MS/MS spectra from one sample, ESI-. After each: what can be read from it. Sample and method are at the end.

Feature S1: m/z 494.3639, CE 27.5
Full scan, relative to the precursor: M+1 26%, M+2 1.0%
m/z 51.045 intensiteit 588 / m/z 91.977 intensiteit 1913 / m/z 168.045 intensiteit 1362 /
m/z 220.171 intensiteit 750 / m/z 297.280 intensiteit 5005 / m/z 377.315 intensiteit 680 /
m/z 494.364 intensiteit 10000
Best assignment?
Ion formula probably C25H53NO6P-. Estimated probability 0.65. Eluted at 4.5 min.
Peaks: 168.045 C4H11NO4P- | 220.171 C14H22NO- | 297.280 C19H37O2- | 494.364 precursor
Chance of each structure for C25H54NO6P [M-H]-: CCCCCCCCCCCCCCCCCCOCC(O)COP(=O)(O)OCCN(C)C, p=0.16 | none of these, p=0.84

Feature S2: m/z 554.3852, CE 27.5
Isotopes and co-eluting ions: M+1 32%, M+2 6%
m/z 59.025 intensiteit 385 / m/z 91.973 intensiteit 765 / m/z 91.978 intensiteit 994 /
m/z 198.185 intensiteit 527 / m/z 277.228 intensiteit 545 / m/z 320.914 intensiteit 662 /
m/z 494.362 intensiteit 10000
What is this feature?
Tentatively the lipid LPC O-18:0 (C26H56NO6P, [M+HCOO]-). A better scan would help confirm this. Estimated probability 0.57. Eluted at 4.5 min.
Peaks: 494.362 C25H53NO6P- loss of C2H4O2

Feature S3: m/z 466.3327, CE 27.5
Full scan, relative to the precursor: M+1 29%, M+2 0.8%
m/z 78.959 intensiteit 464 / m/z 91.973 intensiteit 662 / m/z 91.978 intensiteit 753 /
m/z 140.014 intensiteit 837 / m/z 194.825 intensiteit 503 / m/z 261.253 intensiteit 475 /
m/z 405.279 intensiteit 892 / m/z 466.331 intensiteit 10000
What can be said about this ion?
Ion formula probably C23H49NO6P-. A better scan would help confirm this. Eluted at 4.5 min.

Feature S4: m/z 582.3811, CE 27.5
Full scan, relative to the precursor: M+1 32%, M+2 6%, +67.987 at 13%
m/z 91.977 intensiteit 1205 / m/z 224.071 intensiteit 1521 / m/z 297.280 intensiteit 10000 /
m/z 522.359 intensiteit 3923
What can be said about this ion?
Probably LPC 19:0, C27H56NO7P, as [M+HCOO]-. Estimated probability 0.72. Eluted at 4.6 min.
Peaks: 224.071 C7H15NO5P- | 297.280 C19H37O2- | 522.359 C26H53NO7P- loss of C2H4O2

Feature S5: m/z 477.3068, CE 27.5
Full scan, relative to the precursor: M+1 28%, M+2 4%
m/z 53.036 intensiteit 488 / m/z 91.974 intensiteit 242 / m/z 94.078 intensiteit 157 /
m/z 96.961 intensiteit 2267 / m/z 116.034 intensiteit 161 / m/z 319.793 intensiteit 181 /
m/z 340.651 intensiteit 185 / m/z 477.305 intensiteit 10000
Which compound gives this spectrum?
Ion formula probably C28H45O4S-. A better scan would help confirm this. Estimated probability 0.80. Eluted at 4.7 min.
Peaks: 96.961 HO4S- | 477.305 precursor
Chance of each structure for C28H46O4S [M-H]-: 24-methylene-cholesterol sulfate, C=C(CCC(C)C1CCC2C3CC=C4CC(OS(=O)(=O)O)CCC4(C)C3CCC12C)C(C)C, p=0.20 | C=CC(C)CCCC(C)C1CCC2C3CC=C4CC(OS(=O)(=O)O)CCC4(C)C3CCC12C, p=0.04 | none of these, p=0.76

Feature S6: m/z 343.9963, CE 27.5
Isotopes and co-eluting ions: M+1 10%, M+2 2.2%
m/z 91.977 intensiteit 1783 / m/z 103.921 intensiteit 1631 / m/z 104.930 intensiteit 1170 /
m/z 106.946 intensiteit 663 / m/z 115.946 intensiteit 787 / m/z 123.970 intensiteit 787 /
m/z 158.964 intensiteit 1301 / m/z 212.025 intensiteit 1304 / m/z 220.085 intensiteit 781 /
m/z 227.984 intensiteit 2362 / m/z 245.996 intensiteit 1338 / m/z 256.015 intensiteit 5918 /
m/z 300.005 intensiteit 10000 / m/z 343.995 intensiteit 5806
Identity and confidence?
Formula: undetermined. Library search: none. Eluted at 4.7 min.

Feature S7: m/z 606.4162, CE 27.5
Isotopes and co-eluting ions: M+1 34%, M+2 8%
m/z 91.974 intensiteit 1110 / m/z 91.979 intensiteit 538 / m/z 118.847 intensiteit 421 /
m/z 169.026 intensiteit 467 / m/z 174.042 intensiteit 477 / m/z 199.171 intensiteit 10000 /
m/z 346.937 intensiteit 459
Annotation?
Tentatively the lipid PE 26:0 (C31H62NO8P, [M-H]-). Estimated probability 0.55. Eluted at 4.8 min.
Peaks: 174.042 C6H8NO5- | 199.171 C12H23O2-

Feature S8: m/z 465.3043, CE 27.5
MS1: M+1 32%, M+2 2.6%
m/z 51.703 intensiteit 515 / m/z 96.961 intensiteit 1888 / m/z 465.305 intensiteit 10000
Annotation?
[M-H]- of C27H46O4S; probably cholesterol sulfate, CC(C)CCCC(C)C1CCC2C3CC=C4CC(OS(=O)(=O)O)CCC4(C)C3CCC12C or a near isomer. Likely class: Steroids and steroid derivatives. A better scan would help confirm this. Estimated probability 0.73. Eluted at 5.0 min.
Peaks: 96.961 HO4S- | 465.305 precursor
Chance of each structure for C27H46O4S [M-H]-: cholesterol sulfate, CC(C)CCCC(C)C1CCC2C3CC=C4CC(OS(=O)(=O)O)CCC4(C)C3CCC12C, p=0.37 | CC(CCC(C)(C)C)C1CCC2C3CC=C4CC(OS(=O)(=O)O)CCC4(C)C3CCC12C, p=0.05 | none of these, p=0.58

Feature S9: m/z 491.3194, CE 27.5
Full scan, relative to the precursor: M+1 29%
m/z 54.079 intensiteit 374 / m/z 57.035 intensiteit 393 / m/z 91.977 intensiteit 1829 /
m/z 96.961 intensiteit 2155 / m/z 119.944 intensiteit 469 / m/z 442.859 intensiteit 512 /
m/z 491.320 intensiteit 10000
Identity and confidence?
Ion formula probably C29H47O4S-. Eluted at 5.0 min.

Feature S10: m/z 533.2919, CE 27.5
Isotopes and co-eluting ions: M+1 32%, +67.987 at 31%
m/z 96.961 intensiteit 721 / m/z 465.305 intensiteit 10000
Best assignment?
[M-H+HCOONa]- of C27H46O4S; probably cholesterol sulfate, CC(C)CCCC(C)C1CCC2C3CC=C4CC(OS(=O)(=O)O)CCC4(C)C3CCC12C or a near isomer. Likely class: Steroids and steroid derivatives. This ion alone may not settle the call. Estimated probability 0.73. Eluted at 5.1 min.
Peaks: 96.961 HO4S-

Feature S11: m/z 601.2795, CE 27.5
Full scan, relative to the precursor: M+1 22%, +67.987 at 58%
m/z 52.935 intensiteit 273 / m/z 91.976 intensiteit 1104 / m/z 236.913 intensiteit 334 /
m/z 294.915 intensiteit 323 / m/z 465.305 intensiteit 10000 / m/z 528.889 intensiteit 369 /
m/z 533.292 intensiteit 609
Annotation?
Ranked ion formulas (unconfirmed): C36H41O8- (69% of fragment height). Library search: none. Eluted at 5.1 min.

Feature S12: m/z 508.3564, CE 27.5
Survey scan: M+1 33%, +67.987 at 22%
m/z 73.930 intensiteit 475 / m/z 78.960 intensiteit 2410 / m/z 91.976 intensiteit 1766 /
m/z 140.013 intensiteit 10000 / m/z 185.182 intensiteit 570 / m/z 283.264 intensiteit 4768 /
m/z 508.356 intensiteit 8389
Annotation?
[M-H]- of C29H52NO4P; best candidate, uncertain: CC(C)CCCC(C)C1CCC2C3CC=C4CC(OP(=O)(O)OCCN)CCC4(C)C3CCC12C. Estimated probability 0.55. Eluted at 5.2 min.
Peaks: 78.960 O3P- | 140.013 C2H7NO4P- | 508.356 precursor
Chance of each structure for C29H52NO4P [M-H]-: CC(C)CCCC(C)C1CCC2C3CC=C4CC(OP(=O)(O)OCCN)CCC4(C)C3CCC12C, p=0.55 | none of these, p=0.45

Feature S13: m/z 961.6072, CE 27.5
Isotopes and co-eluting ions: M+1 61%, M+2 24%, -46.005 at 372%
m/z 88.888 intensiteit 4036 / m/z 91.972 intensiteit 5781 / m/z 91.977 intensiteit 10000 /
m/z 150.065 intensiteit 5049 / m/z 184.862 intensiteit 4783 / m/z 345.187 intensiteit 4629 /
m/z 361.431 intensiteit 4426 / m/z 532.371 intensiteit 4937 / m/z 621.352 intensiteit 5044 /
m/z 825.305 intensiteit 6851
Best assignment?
The ion is C57H85O12-. This ion alone may not settle the call. Much of the strong signal is not assigned to this ion. Eluted at 5.4 min.

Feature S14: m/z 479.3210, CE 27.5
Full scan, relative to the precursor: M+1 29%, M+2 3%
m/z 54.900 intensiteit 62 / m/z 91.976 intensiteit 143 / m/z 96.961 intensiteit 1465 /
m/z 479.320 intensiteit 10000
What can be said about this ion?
Tentatively CC(C)C(C)CCC(C)C1CCC2C3CC=C4CC(OS(=O)(=O)O)CCC4(C)C3CCC12C or a related isomer (C28H48O4S, [M-H]-). A better scan would help confirm this. Estimated probability 0.70. Eluted at 5.4 min.
Peaks: 96.961 HO4S- | 479.320 precursor
Chance of each structure for C28H48O4S [M-H]-: CC(C)C(C)CCC(C)C1CCC2C3CC=C4CC(OS(=O)(=O)O)CCC4(C)C3CCC12C, p=0.16 | CC1CCC2(C)C(=CCC3C2CCC2(C)C(C(C)CCC(OS(=O)(=O)O)C(C)C)CCC32)C1, p=0.05 | C=C(CCC(C)C1CCC2C3CCC4CC(OS(=O)(=O)O)CCC4(C)C3CCC12C)C(C)C, p=0.04 | none of these, p=0.75

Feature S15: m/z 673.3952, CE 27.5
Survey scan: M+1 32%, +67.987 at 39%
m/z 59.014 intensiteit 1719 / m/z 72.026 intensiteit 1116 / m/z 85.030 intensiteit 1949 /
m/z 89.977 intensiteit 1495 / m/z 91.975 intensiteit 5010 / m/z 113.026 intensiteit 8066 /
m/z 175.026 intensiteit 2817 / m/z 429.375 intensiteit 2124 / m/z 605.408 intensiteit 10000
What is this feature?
Small ions: 113.026 C5H5O3-, 85.030 C4H5O2-, 59.014 C2H3O2-. Often a marker: 113.026 (hexuronic acid or hexose fragment); isomers are possible. Formula: undetermined. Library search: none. Eluted at 5.7 min.

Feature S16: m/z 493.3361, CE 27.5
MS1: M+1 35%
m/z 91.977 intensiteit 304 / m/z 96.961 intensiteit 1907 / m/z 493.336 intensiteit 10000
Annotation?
C29H49O4S-; most likely C29H50O4S as [M-H]-. No structure assigned. Likely class: Steroids and steroid derivatives. Estimated probability 0.93. Eluted at 5.7 min.
Peaks: 96.961 HO4S- | 493.336 precursor
Chance of each structure for C29H50O4S [M-H]-: CCC(CCC(C)C1CCC2C3=CCC4CC(OS(=O)(=O)O)CCC4(C)C3CCC21C)C(C)C, p=0.19 | none of these, p=0.81

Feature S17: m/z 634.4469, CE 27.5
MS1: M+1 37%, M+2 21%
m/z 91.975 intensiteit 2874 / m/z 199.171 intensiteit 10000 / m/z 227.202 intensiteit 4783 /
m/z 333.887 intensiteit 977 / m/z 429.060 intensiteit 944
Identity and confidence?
C33H65NO8P-; most likely C33H66NO8P as [M-H]-. No structure assigned. Likely class: Glycerophospholipids. Estimated probability 0.97. Eluted at 5.8 min.
Peaks: 199.171 C12H23O2- | 227.202 C14H27O2-
Chance of each structure for C33H66NO8P [M-H]-: CCCCCCCCCCCCCC(=O)OCC(COP(=O)(O)OCCN(C)C)OC(=O)CCCCCCCCCCC (in silico), p=0.04 | CCCCCCCCCCCCCC(=O)OC(COC(=O)CCCCCCCCCCC)COP(=O)(O)OCCN(C)C (in silico), p=0.04 | none of these, p=0.92

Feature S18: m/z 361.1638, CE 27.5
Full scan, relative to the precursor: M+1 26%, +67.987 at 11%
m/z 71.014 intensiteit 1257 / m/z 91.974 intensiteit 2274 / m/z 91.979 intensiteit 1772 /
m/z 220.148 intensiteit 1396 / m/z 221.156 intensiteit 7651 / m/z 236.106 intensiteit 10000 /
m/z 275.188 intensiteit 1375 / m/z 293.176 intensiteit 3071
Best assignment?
Ion formula probably C18H26NaO6-. This ion alone may not settle the call. Estimated probability 0.88. Eluted at 5.9 min.
Peaks: 71.014 C3H3O2- | 220.148 C14H20O2-• | 221.156 C14H21O2- | 236.106 C13H16O4-•

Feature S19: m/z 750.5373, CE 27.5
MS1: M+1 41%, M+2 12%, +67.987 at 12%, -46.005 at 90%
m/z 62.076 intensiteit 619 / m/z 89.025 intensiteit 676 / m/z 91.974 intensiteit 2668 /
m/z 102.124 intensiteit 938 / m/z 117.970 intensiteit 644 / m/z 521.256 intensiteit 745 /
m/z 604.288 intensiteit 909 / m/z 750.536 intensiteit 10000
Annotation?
Ion formula probably C39H76NO12-. This ion alone may not settle the call. Eluted at 6.4 min.

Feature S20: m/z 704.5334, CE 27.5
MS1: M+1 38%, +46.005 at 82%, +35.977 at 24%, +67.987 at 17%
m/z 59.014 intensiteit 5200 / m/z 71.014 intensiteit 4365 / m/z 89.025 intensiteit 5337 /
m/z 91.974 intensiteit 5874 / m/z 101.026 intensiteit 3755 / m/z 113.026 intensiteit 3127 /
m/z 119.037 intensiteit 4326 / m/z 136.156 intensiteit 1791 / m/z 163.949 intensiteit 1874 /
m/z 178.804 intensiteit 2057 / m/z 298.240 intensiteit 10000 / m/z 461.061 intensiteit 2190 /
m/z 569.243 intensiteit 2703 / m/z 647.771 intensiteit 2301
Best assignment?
Small ions: 89.025 C3H5O3-, 71.014 C3H3O2-, 59.014 C2H3O2-. Often a marker: 89.025 (lactate); isomers are possible. Formula: undetermined. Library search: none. Eluted at 6.5 min.

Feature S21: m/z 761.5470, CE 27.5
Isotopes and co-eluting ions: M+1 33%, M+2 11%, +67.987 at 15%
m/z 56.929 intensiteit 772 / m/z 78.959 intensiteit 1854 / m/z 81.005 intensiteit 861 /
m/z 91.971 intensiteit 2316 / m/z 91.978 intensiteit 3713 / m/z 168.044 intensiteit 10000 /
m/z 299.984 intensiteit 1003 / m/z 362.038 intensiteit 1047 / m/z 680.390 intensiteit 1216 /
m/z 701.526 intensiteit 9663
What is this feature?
C40H78N2O9P-; most likely C39H77N2O7P as [M+HCOO]-. No structure assigned. Estimated probability 0.81. Eluted at 6.7 min.
Peaks: 78.959 O3P- | 168.044 C4H11NO4P- | 701.526 C38H74N2O7P- loss of C2H4O2

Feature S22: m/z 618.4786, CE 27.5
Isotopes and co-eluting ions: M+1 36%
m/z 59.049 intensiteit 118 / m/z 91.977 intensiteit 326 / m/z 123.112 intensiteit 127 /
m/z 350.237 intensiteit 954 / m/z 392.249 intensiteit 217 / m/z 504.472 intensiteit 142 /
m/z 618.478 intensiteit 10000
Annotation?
C34H68NO6S-; most likely C34H69NO6S as [M-H]-. No structure assigned. Estimated probability 0.78. Eluted at 6.7 min.
Peaks: 59.049 C3H7O- | 350.237 C17H36NO4S- | 392.249 C19H38NO5S- | 618.478 precursor
Chance of each structure for C34H69NO6S [M-H]-: Sulfobacin A, CC(C)CCCCCCCCCCCC(O)CC(=O)NC(CS(=O)(=O)O)C(O)CCCCCCCCCCCC(C)C, p=0.48 | none of these, p=0.52

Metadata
MS platform: Thermo Q Exactive Orbitrap
Sample: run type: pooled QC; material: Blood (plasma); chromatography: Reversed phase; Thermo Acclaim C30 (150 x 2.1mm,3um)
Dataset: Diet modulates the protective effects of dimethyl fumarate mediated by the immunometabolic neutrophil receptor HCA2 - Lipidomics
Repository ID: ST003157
